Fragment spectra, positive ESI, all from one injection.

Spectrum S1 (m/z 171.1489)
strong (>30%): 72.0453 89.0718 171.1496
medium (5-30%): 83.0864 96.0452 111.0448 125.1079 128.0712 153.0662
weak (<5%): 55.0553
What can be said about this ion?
Fragments with one fitting formula: 125.1079 C7H13N2+, 89.0718 C3H9N2O+, 83.0864 C6H11+, 72.0453 C3H6NO+. Formula: undetermined. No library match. Retention time: 11.4 min.

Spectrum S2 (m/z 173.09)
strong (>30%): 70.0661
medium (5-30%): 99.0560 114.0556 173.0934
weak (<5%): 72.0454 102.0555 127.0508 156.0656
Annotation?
Fragments with one fitting formula: 99.0560 C4H7N2O+. Formula: undetermined. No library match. Retention time: 11.2 min.

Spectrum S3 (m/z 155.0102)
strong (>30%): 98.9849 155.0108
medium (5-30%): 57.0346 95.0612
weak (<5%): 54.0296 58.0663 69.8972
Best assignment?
Fragments with one fitting formula: 57.0346 C3H5O+. Formula: undetermined. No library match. Retention time: 11.2 min.

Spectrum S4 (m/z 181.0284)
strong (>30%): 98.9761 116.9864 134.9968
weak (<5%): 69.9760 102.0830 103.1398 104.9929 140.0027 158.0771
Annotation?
Reads as calcium adduct ion (CaC9H10Na+). Retention time: 11.1 min.

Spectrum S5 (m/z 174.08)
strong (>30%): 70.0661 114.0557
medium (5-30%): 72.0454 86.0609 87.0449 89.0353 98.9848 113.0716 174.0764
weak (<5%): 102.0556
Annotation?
Fragments with one fitting formula: 70.0661 C4H8N+. Formula: undetermined. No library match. Retention time: 11.2 min.

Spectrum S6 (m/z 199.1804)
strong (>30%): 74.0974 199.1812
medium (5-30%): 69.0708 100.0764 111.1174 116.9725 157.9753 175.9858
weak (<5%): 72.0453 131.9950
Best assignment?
Fragments with one fitting formula: 111.1174 C8H15+, 100.0764 C5H10NO+, 74.0974 C4H12N+, 69.0708 C5H9+. Formula: undetermined. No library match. Retention time: 11.2 min.

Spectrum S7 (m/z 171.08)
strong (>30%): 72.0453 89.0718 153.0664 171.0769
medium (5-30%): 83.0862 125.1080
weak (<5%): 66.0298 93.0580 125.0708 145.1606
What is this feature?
Fragments with one fitting formula: 83.0862 C6H11+. Formula: undetermined. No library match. Retention time: 11.3 min.

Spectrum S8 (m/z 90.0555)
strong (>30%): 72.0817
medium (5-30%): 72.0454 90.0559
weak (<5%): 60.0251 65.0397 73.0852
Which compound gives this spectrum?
Fragments with one fitting formula: 72.0454 C3H6NO+. Formula: undetermined. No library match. Retention time: 11.3 min.

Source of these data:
Sample origin: Flavobacterium_sp
Instrument: Q Exactive
Preparation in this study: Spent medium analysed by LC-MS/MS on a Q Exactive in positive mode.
Run details: treatment: bacterial isolate incubation in plant exudates; material: spent medium; method: Q Exactive, positive mode, LC-MS/MS; strain: URHB0058
Project: Avena isolates exudates uptake
Keywords: Avena, isolates, exudates, uptake
